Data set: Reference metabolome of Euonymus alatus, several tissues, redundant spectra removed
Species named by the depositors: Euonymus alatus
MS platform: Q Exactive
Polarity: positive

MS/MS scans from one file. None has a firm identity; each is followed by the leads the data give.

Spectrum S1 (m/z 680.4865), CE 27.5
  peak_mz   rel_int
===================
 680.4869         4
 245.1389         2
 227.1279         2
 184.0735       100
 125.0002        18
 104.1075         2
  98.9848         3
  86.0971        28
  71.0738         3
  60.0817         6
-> Best ion formula, uncertain: C35H71NO9P+. Class: Glycerophospholipids.
Peak formulas, by exact mass: 680.4869: precursor; 184.0735: C5H15NO4P+; 125.0002: C2H6O4P+; 86.0971: C5H12N+; 60.0817: C3H10N+

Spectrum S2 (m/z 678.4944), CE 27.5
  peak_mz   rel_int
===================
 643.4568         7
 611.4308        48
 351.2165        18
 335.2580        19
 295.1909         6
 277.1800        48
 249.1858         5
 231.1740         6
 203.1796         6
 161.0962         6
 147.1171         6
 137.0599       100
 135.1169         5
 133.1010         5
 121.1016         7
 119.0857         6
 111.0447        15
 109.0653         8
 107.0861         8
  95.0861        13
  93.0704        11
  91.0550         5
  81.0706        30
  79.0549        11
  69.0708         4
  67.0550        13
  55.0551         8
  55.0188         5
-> Likely formula C39H64O8 ([M+NH4]+, ion C39H68NO8+).
Peak formulas, by exact mass: 643.4568: C39H63O7+; 611.4308: C38H59O6+; 351.2165: C20H31O5+; 335.2580: C21H35O3+; 295.1909: C17H27O4+; 277.1800: C17H25O3+; 249.1858: C16H25O2+; 203.1796: C15H23+; 161.0962: C11H13O+; 147.1171: C11H15+; 137.0599: C8H9O2+; 135.1169: C10H15+; 133.1010: C10H13+; 121.1016: C9H13+; 119.0857: C9H11+; 111.0447: C6H7O2+; 109.0653: C7H9O+; 107.0861: C8H11+; 95.0861: C7H11+; 93.0704: C7H9+; 91.0550: C7H7+; 81.0706: C6H9+; 79.0549: C6H7+; 69.0708: C5H9+; 67.0550: C5H7+; 55.0551: C4H7+; 55.0188: C3H3O+

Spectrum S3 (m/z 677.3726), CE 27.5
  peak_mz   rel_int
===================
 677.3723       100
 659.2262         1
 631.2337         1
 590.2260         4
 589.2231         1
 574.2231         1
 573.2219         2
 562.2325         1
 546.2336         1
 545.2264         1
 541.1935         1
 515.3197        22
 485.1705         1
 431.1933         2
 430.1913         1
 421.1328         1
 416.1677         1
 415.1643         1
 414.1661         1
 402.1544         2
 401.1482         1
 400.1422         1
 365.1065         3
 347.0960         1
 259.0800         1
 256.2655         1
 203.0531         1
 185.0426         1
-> Best ion formula, uncertain: C31H58NaO14+.
Peak formulas, by exact mass: 677.3723: precursor; 515.3197: C25H48NaO9+; 421.1328: C15H26NaO12+; 365.1065: C12H22NaO11+; 347.0960: C12H20NaO10+; 259.0800: C9H16NaO7+; 203.0531: C6H12NaO6+

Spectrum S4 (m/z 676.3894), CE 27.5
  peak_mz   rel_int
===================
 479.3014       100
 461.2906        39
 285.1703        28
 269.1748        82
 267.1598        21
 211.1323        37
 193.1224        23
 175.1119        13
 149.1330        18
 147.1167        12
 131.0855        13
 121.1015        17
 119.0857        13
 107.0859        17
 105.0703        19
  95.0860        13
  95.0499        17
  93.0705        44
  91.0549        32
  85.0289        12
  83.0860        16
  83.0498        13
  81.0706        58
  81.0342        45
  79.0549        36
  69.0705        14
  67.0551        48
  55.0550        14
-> Likely formula C33H54O13 ([M+NH4]+, ion C33H58NO13+).
Peak formulas, by exact mass: 479.3014: C27H43O7+; 285.1703: C15H25O5+; 269.1748: C15H25O4+; 267.1598: C15H23O4+; 193.1224: C12H17O2+; 175.1119: C12H15O+; 149.1330: C11H17+; 147.1167: C11H15+; 131.0855: C10H11+; 121.1015: C9H13+; 119.0857: C9H11+; 107.0859: C8H11+; 105.0703: C8H9+; 95.0860: C7H11+; 95.0499: C6H7O+; 93.0705: C7H9+; 91.0549: C7H7+; 85.0289: C4H5O2+; 83.0860: C6H11+; 83.0498: C5H7O+; 81.0706: C6H9+; 81.0342: C5H5O+; 79.0549: C6H7+; 69.0705: C5H9+; 67.0551: C5H7+; 55.0550: C4H7+

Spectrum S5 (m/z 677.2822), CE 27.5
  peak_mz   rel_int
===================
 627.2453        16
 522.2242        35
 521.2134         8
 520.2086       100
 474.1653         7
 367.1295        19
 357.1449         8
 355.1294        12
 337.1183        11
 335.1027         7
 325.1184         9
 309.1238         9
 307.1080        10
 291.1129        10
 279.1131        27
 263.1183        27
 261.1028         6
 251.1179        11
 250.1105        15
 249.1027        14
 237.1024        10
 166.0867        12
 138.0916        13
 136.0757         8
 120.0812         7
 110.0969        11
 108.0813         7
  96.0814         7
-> Likely formula C35H40N4O10 ([M+H]+, ion C35H41N4O10+).
Peak formulas, by exact mass: 627.2453: C34H35N4O8+; 522.2242: C28H32N3O7+; 520.2086: C28H30N3O7+; 367.1295: C20H19N2O5+; 357.1449: C19H21N2O5+; 355.1294: C19H19N2O5+; 337.1183: C19H17N2O4+; 335.1027: C19H15N2O4+; 325.1184: C18H17N2O4+; 309.1238: C18H17N2O3+; 307.1080: C18H15N2O3+; 291.1129: C18H15N2O2+; 279.1131: C17H15N2O2+; 263.1183: C17H15N2O+; 261.1028: C17H13N2O+; 251.1179: C16H15N2O+; 250.1105: C16H14N2O+•; 249.1027: C16H13N2O+; 237.1024: C15H13N2O+; 166.0867: C9H12NO2+; 138.0916: C8H12NO+; 136.0757: C8H10NO+; 120.0812: C8H10N+; 110.0969: C7H12N+; 108.0813: C7H10N+; 96.0814: C6H10N+

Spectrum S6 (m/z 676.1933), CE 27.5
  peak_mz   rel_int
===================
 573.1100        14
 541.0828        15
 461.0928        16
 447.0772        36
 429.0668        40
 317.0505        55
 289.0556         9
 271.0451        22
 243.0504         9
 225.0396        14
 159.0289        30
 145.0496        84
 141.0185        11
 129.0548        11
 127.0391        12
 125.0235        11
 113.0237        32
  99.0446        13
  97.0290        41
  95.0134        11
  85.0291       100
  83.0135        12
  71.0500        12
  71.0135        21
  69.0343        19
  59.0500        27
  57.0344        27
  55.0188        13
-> Small ions: 129.0548 C6H9O3+, 127.0391 C6H7O3+, 125.0235 C6H5O3+, 113.0237 C5H5O3+, 99.0446 C5H7O2+, 97.0290 C5H5O2+, 95.0134 C5H3O2+, 85.0291 C4H5O2+, 83.0135 C4H3O2+, 71.0135 C3H3O2+.

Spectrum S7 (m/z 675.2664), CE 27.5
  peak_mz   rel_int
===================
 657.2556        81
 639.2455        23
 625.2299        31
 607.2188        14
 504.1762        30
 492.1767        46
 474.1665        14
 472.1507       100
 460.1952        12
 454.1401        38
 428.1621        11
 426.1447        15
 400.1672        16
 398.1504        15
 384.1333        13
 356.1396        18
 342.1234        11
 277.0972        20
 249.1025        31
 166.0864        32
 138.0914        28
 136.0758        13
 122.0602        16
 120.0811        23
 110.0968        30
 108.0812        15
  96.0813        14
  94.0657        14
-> Likely formula C35H38N4O10 ([M+H]+, ion C35H39N4O10+). Class: Tetrapyrroles and derivatives.
Peak formulas, by exact mass: 657.2556: C35H37N4O9+; 639.2455: C35H35N4O8+; 625.2299: C34H33N4O8+; 607.2188: C34H31N4O7+; 492.1767: C26H26N3O7+; 474.1665: C26H24N3O6+; 472.1507: C26H22N3O6+; 460.1952: C19H30N3O10+; 454.1401: C26H20N3O5+; 428.1621: C25H22N3O4+; 426.1447: C25H20N3O4+; 400.1672: C24H22N3O3+; 398.1504: C24H20N3O3+; 384.1333: C20H20N2O6+•; 356.1396: C22H18N3O2+; 342.1234: C18H18N2O5+•; 277.0972: C17H13N2O2+; 249.1025: C16H13N2O+; 166.0864: C9H12NO2+; 138.0914: C8H12NO+; 136.0758: C8H10NO+; 122.0602: C7H8NO+; 120.0811: C8H10N+; 110.0968: C7H12N+; 108.0812: C7H10N+; 96.0813: C6H10N+; 94.0657: C6H8N+

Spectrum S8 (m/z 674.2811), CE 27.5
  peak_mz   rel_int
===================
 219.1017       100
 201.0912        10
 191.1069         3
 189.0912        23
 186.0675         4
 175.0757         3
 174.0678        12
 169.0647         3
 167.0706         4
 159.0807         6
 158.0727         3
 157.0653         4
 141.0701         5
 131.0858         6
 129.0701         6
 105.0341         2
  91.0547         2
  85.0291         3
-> Likely formula C34H40O13 ([M+NH4]+, ion C34H44NO13+). Class: Lignan glycosides.
Peak formulas, by exact mass: 219.1017: C13H15O3+; 201.0912: C13H13O2+; 189.0912: C12H13O2+; 174.0678: C11H10O2+•; 159.0807: C11H11O+; 157.0653: C11H9O+; 141.0701: C11H9+; 131.0858: C10H11+; 129.0701: C10H9+

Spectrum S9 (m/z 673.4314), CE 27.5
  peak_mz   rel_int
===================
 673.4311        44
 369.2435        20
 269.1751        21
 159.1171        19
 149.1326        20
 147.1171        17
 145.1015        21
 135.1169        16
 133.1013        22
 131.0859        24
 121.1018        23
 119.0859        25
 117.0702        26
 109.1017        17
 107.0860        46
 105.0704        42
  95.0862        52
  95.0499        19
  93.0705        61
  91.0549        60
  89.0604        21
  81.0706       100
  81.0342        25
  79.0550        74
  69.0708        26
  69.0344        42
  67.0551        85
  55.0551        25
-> Small ions: 159.1171 C12H15+, 149.1326 C11H17+, 147.1171 C11H15+, 145.1015 C11H13+, 135.1169 C10H15+, 133.1013 C10H13+, 131.0859 C10H11+, 121.1018 C9H13+, 119.0859 C9H11+, 117.0702 C9H9+, 109.1017 C8H13+, 107.0860 C8H11+, 105.0704 C8H9+, 95.0862 C7H11+, 95.0499 C6H7O+, 93.0705 C7H9+, 91.0549 C7H7+, 89.0604 C4H9O2+, 81.0706 C6H9+, 81.0342 C5H5O+, 79.0550 C6H7+. Often a marker: 91.0549 (benzyl or tropylium), 89.0604 (polyethylene glycol unit); isomers are possible.

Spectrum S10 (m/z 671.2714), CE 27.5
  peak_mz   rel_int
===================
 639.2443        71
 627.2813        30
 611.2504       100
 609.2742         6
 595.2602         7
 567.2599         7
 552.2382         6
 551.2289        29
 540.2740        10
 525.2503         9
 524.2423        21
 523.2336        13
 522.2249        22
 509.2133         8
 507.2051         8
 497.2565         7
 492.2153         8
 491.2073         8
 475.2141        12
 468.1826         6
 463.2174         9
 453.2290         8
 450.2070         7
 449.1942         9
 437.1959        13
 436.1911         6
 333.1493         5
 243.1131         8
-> Best ion formula, uncertain: C36H39N4O9+.
Peak formulas, by exact mass: 627.2813: C35H39N4O7+; 611.2504: C34H35N4O7+; 609.2742: C35H37N4O6+; 522.2249: C28H32N3O7+; 507.2051: C30H27N4O4+; 492.2153: C27H30N3O6+; 468.1826: C29H26NO5+; 463.2174: C34H27N2+; 450.2070: C30H28NO3+; 449.1942: C22H29N2O8+; 436.1911: C29H26NO3+; 333.1493: C22H21O3+; 243.1131: C14H15N2O2+

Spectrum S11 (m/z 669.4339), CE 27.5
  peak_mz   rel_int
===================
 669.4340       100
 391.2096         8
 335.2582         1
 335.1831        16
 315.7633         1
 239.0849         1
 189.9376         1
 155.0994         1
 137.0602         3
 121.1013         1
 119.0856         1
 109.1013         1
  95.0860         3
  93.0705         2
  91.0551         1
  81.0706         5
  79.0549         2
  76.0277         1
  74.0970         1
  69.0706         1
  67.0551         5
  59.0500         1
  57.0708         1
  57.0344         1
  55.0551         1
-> Tentative formulas, best first: C38H62NaO8+ (score 0.32, explains 79%). Small ions: 121.1013 C9H13+, 109.1013 C8H13+, 95.0860 C7H11+, 93.0705 C7H9+, 81.0706 C6H9+, 79.0549 C6H7+, 69.0706 C5H9+, 67.0551 C5H7+.

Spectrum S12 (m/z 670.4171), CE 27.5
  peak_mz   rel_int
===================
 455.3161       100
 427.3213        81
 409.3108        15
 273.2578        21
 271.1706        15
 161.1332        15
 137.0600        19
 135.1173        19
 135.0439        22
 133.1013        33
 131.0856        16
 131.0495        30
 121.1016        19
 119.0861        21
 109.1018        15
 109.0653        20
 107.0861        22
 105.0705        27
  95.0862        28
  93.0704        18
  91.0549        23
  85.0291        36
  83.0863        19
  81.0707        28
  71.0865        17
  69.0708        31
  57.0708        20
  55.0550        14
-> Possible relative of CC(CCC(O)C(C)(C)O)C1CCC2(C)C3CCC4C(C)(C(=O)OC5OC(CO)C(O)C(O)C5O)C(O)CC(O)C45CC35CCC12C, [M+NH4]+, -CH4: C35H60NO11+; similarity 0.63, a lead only. Tentative formulas, best first: C35H60NO11+ (score 0.59, explains 81%). If right, neutral C35H56O11, [M+NH4]+. If C35H60NO11+: main product ions: 427.3213 C28H43O3+, 273.2578 C20H33+, 271.1706 C18H23O2+, 161.1332 C12H17+, 137.0600 C8H9O2+, 135.1173 C10H15+, 135.0439 C8H7O2+, 133.1013 C10H13+, 131.0856 C10H11+, 131.0495 C9H7O+, 121.1016 C9H13+, 119.0861 C9H11+, 109.1018 C8H13+, 109.0653 C7H9O+, 107.0861 C8H11+, 105.0705 C8H9+, 95.0862 C7H11+, 93.0704 C7H9+, 91.0549 C7H7+, 85.0291 C4H5O2+, 83.0863 C6H11+, 81.0707 C6H9+, 71.0865 C5H11+, 69.0708 C5H9+, 57.0708 C4H9+, 55.0550 C4H7+.

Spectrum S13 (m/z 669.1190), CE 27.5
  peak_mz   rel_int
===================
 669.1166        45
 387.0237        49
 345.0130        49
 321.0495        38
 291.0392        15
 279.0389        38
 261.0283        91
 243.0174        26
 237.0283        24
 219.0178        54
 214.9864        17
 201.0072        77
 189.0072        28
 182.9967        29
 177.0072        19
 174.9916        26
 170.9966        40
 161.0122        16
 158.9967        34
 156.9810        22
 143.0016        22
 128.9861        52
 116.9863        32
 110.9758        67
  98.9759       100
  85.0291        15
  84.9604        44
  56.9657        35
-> Losses from the precursor: C12H20O10 to 345.0130. Small ions: 85.0291 C4H5O2+.

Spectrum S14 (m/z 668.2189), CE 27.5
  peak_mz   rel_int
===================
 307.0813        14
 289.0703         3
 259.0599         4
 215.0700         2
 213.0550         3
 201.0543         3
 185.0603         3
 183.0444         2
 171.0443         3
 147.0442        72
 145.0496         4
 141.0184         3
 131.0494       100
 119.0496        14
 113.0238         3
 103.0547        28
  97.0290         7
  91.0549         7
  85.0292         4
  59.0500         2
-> Likely formula C30H34O16 ([M+NH4]+, ion C30H38NO16+).
Peak formulas, by exact mass: 307.0813: C15H15O7+; 259.0599: C14H11O5+; 147.0442: C9H7O2+; 145.0496: C6H9O4+; 131.0494: C9H7O+; 119.0496: C8H7O+; 103.0547: C8H7+; 97.0290: C5H5O2+; 91.0549: C7H7+; 85.0292: C4H5O2+

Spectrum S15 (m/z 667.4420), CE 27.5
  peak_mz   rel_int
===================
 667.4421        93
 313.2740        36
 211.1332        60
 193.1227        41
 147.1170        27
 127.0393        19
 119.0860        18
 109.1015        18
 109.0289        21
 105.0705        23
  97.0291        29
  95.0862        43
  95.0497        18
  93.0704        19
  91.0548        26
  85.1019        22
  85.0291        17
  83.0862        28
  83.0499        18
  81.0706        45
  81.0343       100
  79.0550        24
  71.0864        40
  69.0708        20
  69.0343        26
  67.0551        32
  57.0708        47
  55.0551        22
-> Small ions: 147.1170 C11H15+, 127.0393 C6H7O3+, 119.0860 C9H11+, 109.1015 C8H13+, 109.0289 C6H5O2+, 105.0705 C8H9+, 97.0291 C5H5O2+, 95.0862 C7H11+, 95.0497 C6H7O+, 93.0704 C7H9+, 91.0548 C7H7+, 85.1019 C6H13+, 85.0291 C4H5O2+, 83.0862 C6H11+, 83.0499 C5H7O+, 81.0706 C6H9+, 81.0343 C5H5O+, 79.0550 C6H7+, 69.0343 C4H5O+. Often a marker: 91.0548 (benzyl or tropylium); isomers are possible.

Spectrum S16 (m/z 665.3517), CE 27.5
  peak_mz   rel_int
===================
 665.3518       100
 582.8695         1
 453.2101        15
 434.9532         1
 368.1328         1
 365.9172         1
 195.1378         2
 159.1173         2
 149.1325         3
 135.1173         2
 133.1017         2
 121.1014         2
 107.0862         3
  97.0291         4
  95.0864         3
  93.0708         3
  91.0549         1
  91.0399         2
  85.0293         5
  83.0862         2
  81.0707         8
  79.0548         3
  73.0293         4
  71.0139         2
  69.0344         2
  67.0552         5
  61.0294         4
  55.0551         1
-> Likely formula C33H54O12 ([M+Na]+, ion C33H54NaO12+).
Peak formulas, by exact mass: 665.3518: precursor; 453.2101: C21H34NaO9+; 195.1378: C12H19O2+; 159.1173: C12H15+; 149.1325: C11H17+; 135.1173: C10H15+; 133.1017: C10H13+; 121.1014: C9H13+; 107.0862: C8H11+; 97.0291: C5H5O2+; 95.0864: C7H11+; 93.0708: C7H9+; 91.0549: C7H7+; 91.0399: C3H7O3+; 85.0293: C4H5O2+; 83.0862: C6H11+; 81.0707: C6H9+; 79.0548: C6H7+; 73.0293: C3H5O2+; 71.0139: C3H3O2+; 69.0344: C4H5O+; 67.0552: C5H7+; 61.0294: C2H5O2+; 55.0551: C4H7+

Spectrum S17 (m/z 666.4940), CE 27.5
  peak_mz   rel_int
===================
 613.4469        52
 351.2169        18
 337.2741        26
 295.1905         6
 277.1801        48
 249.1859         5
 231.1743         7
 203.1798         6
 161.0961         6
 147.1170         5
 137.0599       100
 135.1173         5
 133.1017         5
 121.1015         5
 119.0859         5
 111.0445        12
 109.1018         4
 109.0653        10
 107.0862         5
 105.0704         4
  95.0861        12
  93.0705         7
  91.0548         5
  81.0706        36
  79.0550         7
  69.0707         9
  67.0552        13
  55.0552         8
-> Likely formula C38H64O8 ([M+NH4]+, ion C38H68NO8+).
Peak formulas, by exact mass: 613.4469: C38H61O6+; 351.2169: C20H31O5+; 337.2741: C21H37O3+; 295.1905: C17H27O4+; 277.1801: C17H25O3+; 249.1859: C16H25O2+; 231.1743: C16H23O+; 203.1798: C15H23+; 161.0961: C11H13O+; 147.1170: C11H15+; 137.0599: C8H9O2+; 135.1173: C10H15+; 133.1017: C10H13+; 121.1015: C9H13+; 119.0859: C9H11+; 111.0445: C6H7O2+; 109.1018: C8H13+; 109.0653: C7H9O+; 107.0862: C8H11+; 105.0704: C8H9+; 95.0861: C7H11+; 93.0705: C7H9+; 91.0548: C7H7+; 81.0706: C6H9+; 79.0550: C6H7+; 69.0707: C5H9+; 67.0552: C5H7+; 55.0552: C4H7+

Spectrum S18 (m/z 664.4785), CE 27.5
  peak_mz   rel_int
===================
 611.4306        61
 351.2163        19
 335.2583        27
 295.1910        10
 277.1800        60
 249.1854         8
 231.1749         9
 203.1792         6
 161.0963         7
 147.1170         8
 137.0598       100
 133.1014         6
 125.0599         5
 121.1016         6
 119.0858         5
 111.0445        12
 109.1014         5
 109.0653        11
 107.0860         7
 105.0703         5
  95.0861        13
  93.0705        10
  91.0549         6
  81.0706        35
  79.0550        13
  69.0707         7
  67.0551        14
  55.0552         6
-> Likely formula C38H62O8 ([M+NH4]+, ion C38H66NO8+).
Peak formulas, by exact mass: 611.4306: C38H59O6+; 351.2163: C20H31O5+; 335.2583: C21H35O3+; 295.1910: C17H27O4+; 277.1800: C17H25O3+; 249.1854: C16H25O2+; 231.1749: C16H23O+; 203.1792: C15H23+; 161.0963: C11H13O+; 147.1170: C11H15+; 137.0598: C8H9O2+; 133.1014: C10H13+; 125.0599: C7H9O2+; 121.1016: C9H13+; 119.0858: C9H11+; 111.0445: C6H7O2+; 109.1014: C8H13+; 109.0653: C7H9O+; 107.0860: C8H11+; 105.0703: C8H9+; 95.0861: C7H11+; 93.0705: C7H9+; 91.0549: C7H7+; 81.0706: C6H9+; 79.0550: C6H7+; 69.0707: C5H9+; 67.0551: C5H7+; 55.0552: C4H7+

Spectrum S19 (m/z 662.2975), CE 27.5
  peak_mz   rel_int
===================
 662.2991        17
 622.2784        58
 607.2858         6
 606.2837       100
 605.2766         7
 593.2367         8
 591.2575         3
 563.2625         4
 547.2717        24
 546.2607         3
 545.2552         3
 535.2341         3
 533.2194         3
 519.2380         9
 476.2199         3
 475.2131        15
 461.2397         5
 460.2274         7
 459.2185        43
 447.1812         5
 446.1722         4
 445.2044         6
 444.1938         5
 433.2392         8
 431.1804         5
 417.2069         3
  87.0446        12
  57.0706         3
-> Losses from the precursor: C8H13NO5 to 459.2185. Small ions: 87.0446 C4H7O2+.
